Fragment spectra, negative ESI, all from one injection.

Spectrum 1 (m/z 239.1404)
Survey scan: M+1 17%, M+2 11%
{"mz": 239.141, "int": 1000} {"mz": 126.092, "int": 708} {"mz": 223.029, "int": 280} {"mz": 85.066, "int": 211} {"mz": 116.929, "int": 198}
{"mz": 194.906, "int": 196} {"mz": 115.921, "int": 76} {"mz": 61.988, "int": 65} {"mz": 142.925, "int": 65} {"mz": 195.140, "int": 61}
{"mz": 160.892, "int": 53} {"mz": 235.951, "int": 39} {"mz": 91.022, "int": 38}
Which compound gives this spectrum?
Best ion formula, uncertain: C12H19N2O3-. Confidence 0.62. It comes off at 1279 s. CE 40.
Peaks:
- 85.066 C5H9O-
- 126.092 C7H12NO-
- 239.141 C12H19N2O3- (precursor)

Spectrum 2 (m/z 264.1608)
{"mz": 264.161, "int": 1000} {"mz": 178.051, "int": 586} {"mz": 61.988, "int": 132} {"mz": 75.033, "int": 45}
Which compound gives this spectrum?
Best ion formula, uncertain: C15H22NO3-. Confidence 0.84. It comes off at 1279 s. CE 40.
Peaks:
- 178.051 C9H8NO3- (loss of C6H14)
- 264.161 C15H22NO3- (precursor)

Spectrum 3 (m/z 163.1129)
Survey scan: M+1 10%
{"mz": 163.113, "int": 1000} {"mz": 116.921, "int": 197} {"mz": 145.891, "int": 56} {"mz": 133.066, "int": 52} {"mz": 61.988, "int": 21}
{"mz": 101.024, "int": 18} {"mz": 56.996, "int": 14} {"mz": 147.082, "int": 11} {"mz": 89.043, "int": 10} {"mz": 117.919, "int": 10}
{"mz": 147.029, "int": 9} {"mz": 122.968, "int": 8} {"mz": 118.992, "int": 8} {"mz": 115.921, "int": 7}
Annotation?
Composition C11H15O-; not identified further. It comes off at 1280 s. CE 40.

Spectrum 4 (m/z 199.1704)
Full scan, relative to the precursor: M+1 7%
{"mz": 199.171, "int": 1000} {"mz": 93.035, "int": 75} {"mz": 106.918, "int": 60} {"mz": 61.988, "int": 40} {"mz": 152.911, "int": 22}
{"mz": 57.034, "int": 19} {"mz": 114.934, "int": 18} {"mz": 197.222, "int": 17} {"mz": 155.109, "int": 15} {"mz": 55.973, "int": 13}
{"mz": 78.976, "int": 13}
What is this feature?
Best ion formula, uncertain: C12H23O2-. It comes off at 1280 s. CE 40.

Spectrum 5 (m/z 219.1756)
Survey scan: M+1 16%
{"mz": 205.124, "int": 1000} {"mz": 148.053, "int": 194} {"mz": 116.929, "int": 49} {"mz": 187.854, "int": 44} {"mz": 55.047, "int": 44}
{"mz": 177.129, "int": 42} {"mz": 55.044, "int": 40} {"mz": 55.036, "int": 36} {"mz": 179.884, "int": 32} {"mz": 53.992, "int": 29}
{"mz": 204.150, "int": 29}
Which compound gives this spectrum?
Best ion formula, uncertain: C15H23O-. Some main peaks are unassigned, so the spectrum may be mixed. It comes off at 1280 s. CE 40.

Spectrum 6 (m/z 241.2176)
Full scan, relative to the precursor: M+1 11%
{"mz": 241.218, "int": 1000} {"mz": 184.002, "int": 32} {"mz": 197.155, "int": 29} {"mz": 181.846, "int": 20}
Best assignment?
Best ion formula, uncertain: C15H29O2-. It comes off at 1281 s. CE 40.

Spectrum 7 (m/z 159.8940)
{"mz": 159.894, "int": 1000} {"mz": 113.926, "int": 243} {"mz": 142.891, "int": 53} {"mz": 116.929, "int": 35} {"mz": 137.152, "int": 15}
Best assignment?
Reads as inorganic or metal-containing ion. Confidence 0.80. It comes off at 1281 s. CE 40.

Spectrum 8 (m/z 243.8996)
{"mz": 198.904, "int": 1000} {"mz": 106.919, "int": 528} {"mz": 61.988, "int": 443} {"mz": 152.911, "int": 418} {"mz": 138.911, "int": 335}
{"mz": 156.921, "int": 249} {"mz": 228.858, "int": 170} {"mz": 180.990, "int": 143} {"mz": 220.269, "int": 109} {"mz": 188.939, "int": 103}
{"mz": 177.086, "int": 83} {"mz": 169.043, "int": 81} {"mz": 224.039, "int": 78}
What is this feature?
Reads as inorganic or metal-containing ion. Confidence 0.80. It comes off at 1281 s. CE 40.

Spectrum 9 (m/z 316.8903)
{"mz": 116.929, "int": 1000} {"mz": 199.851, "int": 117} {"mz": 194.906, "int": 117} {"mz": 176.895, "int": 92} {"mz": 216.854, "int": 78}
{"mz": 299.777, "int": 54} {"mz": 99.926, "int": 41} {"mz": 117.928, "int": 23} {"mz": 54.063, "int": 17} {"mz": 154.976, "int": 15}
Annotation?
Reads as inorganic or metal-containing ion. Confidence 0.80. The spectrum may be mixed. It comes off at 1282 s. CE 40.

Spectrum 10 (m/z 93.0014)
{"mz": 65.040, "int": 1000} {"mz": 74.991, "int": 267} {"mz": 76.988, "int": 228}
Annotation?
Best ion formula, uncertain: C2H5O2S-. This ion alone may not settle the call. The spectrum may be mixed. It comes off at 1282 s. CE 40.

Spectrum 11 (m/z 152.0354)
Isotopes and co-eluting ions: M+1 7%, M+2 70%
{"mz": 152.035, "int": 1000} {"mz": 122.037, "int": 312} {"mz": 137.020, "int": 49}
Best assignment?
Likely formula C7H7NO3 ([M-H]-, ion C7H6NO3-). It comes off at 1283 s. CE 40.

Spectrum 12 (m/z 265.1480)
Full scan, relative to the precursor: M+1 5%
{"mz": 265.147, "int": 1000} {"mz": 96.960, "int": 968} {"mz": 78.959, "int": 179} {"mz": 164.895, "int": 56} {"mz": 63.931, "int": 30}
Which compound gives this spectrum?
Likely formula C12H26O4S ([M-H]-, ion C12H25O4S-). Confidence 0.84. It comes off at 1283 s. CE 40.
Peaks:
- 96.960 HO4S-
- 265.147 C12H25O4S- (precursor)
Ranked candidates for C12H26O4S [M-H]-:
- Dodecyl sulfate, CCCCCCCCCCCCOS(=O)(=O)O: 30%
- other: 70%

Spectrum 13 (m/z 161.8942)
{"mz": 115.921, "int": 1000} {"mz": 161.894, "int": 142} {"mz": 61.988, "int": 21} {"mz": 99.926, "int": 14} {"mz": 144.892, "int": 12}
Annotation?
Reads as inorganic or metal-containing ion. Confidence 0.80. The spectrum may be mixed. It comes off at 1283 s. CE 40.

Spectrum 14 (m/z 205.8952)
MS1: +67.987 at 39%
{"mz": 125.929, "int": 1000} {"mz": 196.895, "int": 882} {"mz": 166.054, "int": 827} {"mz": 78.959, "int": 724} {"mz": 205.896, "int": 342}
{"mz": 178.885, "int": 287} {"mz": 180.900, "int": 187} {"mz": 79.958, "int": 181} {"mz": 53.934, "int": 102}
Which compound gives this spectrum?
Reads as inorganic or metal-containing ion. Confidence 0.80. It comes off at 1283 s. CE 40.

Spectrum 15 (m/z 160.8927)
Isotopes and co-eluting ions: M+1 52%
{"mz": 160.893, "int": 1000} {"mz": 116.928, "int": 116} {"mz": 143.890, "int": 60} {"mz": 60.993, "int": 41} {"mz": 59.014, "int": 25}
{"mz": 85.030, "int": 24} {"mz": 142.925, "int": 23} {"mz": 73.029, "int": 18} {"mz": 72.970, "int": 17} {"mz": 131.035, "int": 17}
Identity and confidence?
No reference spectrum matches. No confident formula. It comes off at 1284 s. CE 40.

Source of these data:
Acquired on: Thermo Q Exactive HF-X Orbitrap
Method: negative ion data-dependent MS/MS
Run type: pooled QC
Sample: chromatography: HILIC; SeQuant ZIC- pHILIC (150 x 2.1mm,5um); material: Blood (serum)
Data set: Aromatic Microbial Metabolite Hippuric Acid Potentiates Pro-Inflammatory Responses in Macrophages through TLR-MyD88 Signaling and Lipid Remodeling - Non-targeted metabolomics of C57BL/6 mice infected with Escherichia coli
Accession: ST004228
